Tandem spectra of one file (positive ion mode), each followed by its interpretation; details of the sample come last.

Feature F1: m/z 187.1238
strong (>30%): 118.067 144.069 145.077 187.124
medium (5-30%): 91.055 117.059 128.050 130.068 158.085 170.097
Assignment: C12H15N2+; most likely C12H14N2 as [M+H]+. No structure assigned. Retention time: 0.7 min.
Peak assignments: 187.124 = C12H15N2+ (precursor) | 170.097 = C12H12N+ loss of NH3 | 145.077 = C9H9N2+ loss of C3H6 | 128.050 = C9H6N+ loss of C3H9N | 91.055 = C7H7+ loss of C5H8N2

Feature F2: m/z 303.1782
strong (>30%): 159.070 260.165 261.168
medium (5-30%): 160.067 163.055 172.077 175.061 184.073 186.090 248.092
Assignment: Best ion formula, uncertain: C18H24NO3+. What was isolated is the M+1 isotope of that ion. Retention time: 6.4 min.

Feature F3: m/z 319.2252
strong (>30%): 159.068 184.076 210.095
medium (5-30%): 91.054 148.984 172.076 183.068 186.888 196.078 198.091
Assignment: Low-mass fragments fit 91.054 C7H7+. Possible markers: 91.054 (benzyl or tropylium). No formula scored well. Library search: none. Retention time: 6.9 min.

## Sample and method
Source given for the study: Homo sapiens
Instrument: maXis
Preparation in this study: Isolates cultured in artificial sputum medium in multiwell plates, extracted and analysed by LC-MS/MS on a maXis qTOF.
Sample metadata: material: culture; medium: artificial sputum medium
Project: CF Strains ASM Media
